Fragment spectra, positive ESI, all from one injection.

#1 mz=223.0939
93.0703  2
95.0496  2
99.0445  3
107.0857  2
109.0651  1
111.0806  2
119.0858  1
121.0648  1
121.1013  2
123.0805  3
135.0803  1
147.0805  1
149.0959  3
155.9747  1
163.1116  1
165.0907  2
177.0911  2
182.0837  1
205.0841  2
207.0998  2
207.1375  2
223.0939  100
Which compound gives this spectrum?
Ion C10H16NaO4+, likely [M+Na]+ of C10H16O4; structure open. It comes off at 1.6 min.

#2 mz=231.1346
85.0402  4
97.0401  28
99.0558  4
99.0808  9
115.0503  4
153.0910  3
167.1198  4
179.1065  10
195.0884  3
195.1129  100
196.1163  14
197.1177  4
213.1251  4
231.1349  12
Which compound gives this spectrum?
Tentative formulas, best first: C10H19N2O4+ 0.62. The first would be C10H18N2O4 as [M+H]+. If C10H19N2O4+: fragment formulas: 195.1129 C10H15N2O2+, 115.0503 C4H7N2O2+, 99.0808 C6H11O+, 97.0401 C4H5N2O+. Neutral losses: 2 H2O to 195.1129. It comes off at 1.6 min.

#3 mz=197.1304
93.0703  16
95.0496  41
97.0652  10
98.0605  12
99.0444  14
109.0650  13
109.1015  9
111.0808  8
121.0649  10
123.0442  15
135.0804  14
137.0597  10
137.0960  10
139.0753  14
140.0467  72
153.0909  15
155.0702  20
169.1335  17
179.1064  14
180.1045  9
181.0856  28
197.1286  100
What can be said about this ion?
Ion formula probably C10H17N2O2+. Confidence 0.83. It comes off at 1.6 min.
Fragment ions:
- 93.0703 = C7H9+
- 95.0496 = C6H7O+
- 97.0652 = C6H9O+
- 98.0605 = C5H8NO+ (loss of C5H9NO)
- 99.0444 = C5H7O2+ (loss of C5H10N2)
- 109.0650 = C7H9O+ (loss of C3H8N2O)
- 109.1015 = C8H13+ (loss of C2H4N2O2)
- 111.0808 = C7H11O+ (loss of C3H6N2O)
- 121.0649 = C8H9O+ (loss of C2H8N2O)
- 123.0442 = C7H7O2+ (loss of C3H10N2)
- 137.0597 = C8H9O2+ (loss of C2H8N2)
- 137.0960 = C9H13O+ (loss of CH4N2O)
- 139.0753 = C8H11O2+ (loss of C2H6N2)
- 153.0909 = C9H13O2+ (loss of CH4N2)
- 169.1335 = C9H17N2O+ (loss of CO)
- 197.1286 = C10H17N2O2+ (precursor)

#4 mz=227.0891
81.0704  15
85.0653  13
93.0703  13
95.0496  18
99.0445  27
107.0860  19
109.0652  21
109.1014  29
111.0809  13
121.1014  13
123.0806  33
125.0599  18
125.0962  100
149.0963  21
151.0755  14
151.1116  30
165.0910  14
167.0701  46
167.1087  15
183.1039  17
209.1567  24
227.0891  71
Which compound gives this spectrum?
Ion C9H16NaO5+, likely [M+Na]+ of C9H16O5; structure open. Another ion of the same compound would help confirm this. Confidence 0.89. It comes off at 1.6 min.
Fragment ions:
- 81.0704 = C6H9+
- 85.0653 = C5H9O+
- 93.0703 = C7H9+
- 95.0496 = C6H7O+
- 99.0445 = C5H7O2+
- 107.0860 = C8H11+
- 109.0652 = C7H9O+
- 109.1014 = C8H13+
- 111.0809 = C7H11O+
- 125.0599 = C7H9O2+
- 151.0755 = C9H11O2+ (loss of H5NaO3)
- 167.0701 = C9H11O3+ (loss of H5NaO2)
- 227.0891 = C9H16NaO5+ (precursor)

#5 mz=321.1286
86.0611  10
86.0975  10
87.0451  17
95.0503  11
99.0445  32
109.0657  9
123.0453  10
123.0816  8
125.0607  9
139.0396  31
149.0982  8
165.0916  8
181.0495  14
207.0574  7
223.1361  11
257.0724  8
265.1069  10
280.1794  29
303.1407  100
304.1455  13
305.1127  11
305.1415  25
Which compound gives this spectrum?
Small ions: 165.0916 C10H13O2+, 139.0396 C7H7O3+, 99.0445 C5H7O2+. It comes off at 1.6 min.

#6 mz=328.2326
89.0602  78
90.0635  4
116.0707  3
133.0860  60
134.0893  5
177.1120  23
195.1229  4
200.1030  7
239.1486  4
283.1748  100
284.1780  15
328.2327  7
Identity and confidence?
[M+NH4]+ of C14H30O7; best candidate, uncertain: CCOCCOCCOCCOCCOCCOCCO. Confidence 0.62. It comes off at 1.6 min.
Fragment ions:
- 89.0602 = C4H9O2+
- 133.0860 = C6H13O3+
- 177.1120 = C8H17O4+
- 195.1229 = C8H19O5+
- 283.1748 = C12H27O7+ (loss of C2H7N)
- 328.2327 = C14H34NO7+ (precursor)
Ranked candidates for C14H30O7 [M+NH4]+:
- 62% CCOCCOCCOCCOCCOCCOCCO
- 38% something else

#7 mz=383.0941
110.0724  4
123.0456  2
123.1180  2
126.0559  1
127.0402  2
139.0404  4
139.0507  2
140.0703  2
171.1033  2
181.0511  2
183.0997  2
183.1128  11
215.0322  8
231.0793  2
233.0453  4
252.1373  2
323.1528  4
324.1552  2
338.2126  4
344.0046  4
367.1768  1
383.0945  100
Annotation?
Composition C15H20NaO10+; not identified further. This scan alone may not settle the call. It comes off at 1.6 min.

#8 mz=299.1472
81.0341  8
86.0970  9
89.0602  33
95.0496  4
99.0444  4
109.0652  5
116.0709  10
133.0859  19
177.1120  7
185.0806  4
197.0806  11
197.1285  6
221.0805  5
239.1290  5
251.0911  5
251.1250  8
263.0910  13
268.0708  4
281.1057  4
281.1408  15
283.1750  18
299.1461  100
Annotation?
Small ions: 133.0859 C6H13O3+, 116.0709 C5H10NO2+, 109.0652 C7H9O+, 99.0444 C5H7O2+, 95.0496 C6H7O+, 89.0602 C4H9O2+, 86.0970 C5H12N+, 81.0341 C5H5O+. Commonly read as 133.0859 (polyethylene glycol unit), 89.0602 (polyethylene glycol unit), 86.0970 (leucine or isoleucine immonium), though other structures fit. It comes off at 1.7 min.

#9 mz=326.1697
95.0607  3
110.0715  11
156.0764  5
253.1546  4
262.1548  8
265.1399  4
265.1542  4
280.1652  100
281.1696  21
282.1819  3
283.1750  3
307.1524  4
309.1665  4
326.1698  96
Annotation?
Ion C15H24N3O5+, likely [M+H]+ of C15H23N3O5; structure open. Class: Carboxylic acids and derivatives. Confidence 0.81. It comes off at 1.7 min.
Fragment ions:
- 110.0715 = C5H8N3+
- 156.0764 = C6H10N3O2+
- 262.1548 = C14H20N3O2+ (loss of CH2O2 + H2O)
- 280.1652 = C14H22N3O3+ (loss of CH2O2)
- 326.1698 = C15H24N3O5+ (precursor)
Ranked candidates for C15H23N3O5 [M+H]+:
- 20% O=C(O)CCCCCCCC(=O)NC(Cc1cnc[nH]1)C(=O)O (in silico)
- 80% something else

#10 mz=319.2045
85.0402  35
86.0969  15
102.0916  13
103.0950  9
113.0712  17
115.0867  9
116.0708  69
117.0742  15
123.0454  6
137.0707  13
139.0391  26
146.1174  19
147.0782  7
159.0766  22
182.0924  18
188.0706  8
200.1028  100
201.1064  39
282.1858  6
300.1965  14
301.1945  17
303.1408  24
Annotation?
Neutral losses: H2O to 301.1945. Small ions: 159.0766 C6H11N2O3+, 146.1174 C7H16NO2+, 116.0708 C5H10NO2+, 115.0867 C5H11N2O+, 113.0712 C5H9N2O+, 102.0916 C5H12NO+, 86.0969 C5H12N+, 85.0402 C3H5N2O+. Commonly read as 86.0969 (leucine or isoleucine immonium), though other structures fit. It comes off at 1.7 min.

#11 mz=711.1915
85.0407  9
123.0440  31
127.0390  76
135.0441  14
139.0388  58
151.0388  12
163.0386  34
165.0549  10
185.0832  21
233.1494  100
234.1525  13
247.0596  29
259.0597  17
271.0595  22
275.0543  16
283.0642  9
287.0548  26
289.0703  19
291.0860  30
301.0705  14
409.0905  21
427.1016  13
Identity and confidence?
Ion C35H35O16+, likely [M+H]+ of C35H34O16; structure open. Confidence 0.95. It comes off at 1.7 min.
Fragment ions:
- 123.0440 = C7H7O2+
- 127.0390 = C6H7O3+
- 135.0441 = C8H7O2+
- 139.0388 = C7H7O3+
- 151.0388 = C8H7O3+
- 163.0386 = C9H7O3+
- 165.0549 = C9H9O3+
- 247.0596 = C13H11O5+
- 259.0597 = C14H11O5+
- 271.0595 = C15H11O5+
- 275.0543 = C14H11O6+
- 287.0548 = C15H11O6+
- 289.0703 = C15H13O6+
- 291.0860 = C15H15O6+
- 301.0705 = C16H13O6+
- 409.0905 = C22H17O8+
- 427.1016 = C22H19O9+
Ranked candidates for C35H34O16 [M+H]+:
- 16% Oc1cc(O)c2c(c1)OC(c1ccc(O)c(O)c1)C(OC1OCC(O)C(O)C1O)C2c1c(O)cc(O)c2c1OC(c1ccc(O)c(O)c1)C(O)C2 (in silico)
- 6% Oc1cc(O)c2c(c1)OC(c1ccc(O)c(O)c1)C(O)C2c1c(OC2OCC(O)C(O)C2O)cc(O)c2c1OC(c1ccc(O)c(O)c1)C(O)C2
- 78% something else

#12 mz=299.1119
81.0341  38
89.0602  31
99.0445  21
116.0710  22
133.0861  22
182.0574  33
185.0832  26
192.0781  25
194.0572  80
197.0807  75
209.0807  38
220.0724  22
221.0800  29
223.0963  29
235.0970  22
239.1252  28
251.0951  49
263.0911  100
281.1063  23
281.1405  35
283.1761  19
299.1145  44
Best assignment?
Neutral losses: 2 H2O to 263.0911, CH2O2 + H2O to 235.0970. Small ions: 133.0861 C6H13O3+, 116.0710 C5H10NO2+, 99.0445 C5H7O2+, 89.0602 C4H9O2+, 81.0341 C5H5O+. Commonly read as 133.0861 (polyethylene glycol unit), 89.0602 (polyethylene glycol unit), though other structures fit. It comes off at 1.7 min.

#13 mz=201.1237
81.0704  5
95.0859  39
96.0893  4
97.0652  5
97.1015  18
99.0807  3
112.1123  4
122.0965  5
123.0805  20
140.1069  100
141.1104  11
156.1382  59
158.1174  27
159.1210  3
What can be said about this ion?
Ion formula probably C9H17N2O3+. This scan alone may not settle the call. Confidence 0.76. It comes off at 1.8 min.
Fragment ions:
- 81.0704 = C6H9+
- 95.0859 = C7H11+
- 97.0652 = C6H9O+
- 97.1015 = C7H13+
- 112.1123 = C7H14N+ (loss of C2H3NO3)
- 122.0965 = C8H12N+ (loss of CH5NO3)
- 140.1069 = C8H14NO+ (loss of CH3NO2)
- 158.1174 = C8H16NO2+ (loss of HNCO)

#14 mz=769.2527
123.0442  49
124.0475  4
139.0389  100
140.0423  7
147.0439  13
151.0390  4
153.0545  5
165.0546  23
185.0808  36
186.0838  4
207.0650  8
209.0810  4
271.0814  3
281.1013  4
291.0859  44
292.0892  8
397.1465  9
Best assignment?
Ion formula probably C35H45O19+. Confidence 0.67. It comes off at 1.8 min.
Fragment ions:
- 123.0442 = C7H7O2+
- 139.0389 = C7H7O3+
- 147.0439 = C9H7O2+
- 153.0545 = C8H9O3+
- 165.0546 = C9H9O3+
- 185.0808 = C9H13O4+
- 207.0650 = C11H11O4+
- 209.0810 = C11H13O4+
- 291.0859 = C15H15O6+

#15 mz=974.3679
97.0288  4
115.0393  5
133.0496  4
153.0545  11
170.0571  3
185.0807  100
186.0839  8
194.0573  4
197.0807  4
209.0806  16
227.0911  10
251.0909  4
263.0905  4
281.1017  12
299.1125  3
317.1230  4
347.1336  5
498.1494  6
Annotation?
Ion formula probably C40H64NO26+. Confidence 0.67. It comes off at 1.8 min.
Fragment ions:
- 115.0393 = C5H7O3+
- 133.0496 = C5H9O4+
- 153.0545 = C8H9O3+
- 185.0807 = C9H13O4+
- 209.0806 = C11H13O4+
- 227.0911 = C11H15O5+
- 263.0905 = C14H15O5+
- 281.1017 = C14H17O6+
- 347.1336 = C15H23O9+
- 498.1494 = C36H20NO2+

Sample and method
Listed for the study as a whole: Homo sapiens, environmental samples
Instrument: Orbitrap (Q-Exactive)
Study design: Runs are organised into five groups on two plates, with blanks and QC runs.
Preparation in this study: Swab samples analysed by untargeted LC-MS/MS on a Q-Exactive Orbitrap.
Sample metadata: material: swab
MassIVE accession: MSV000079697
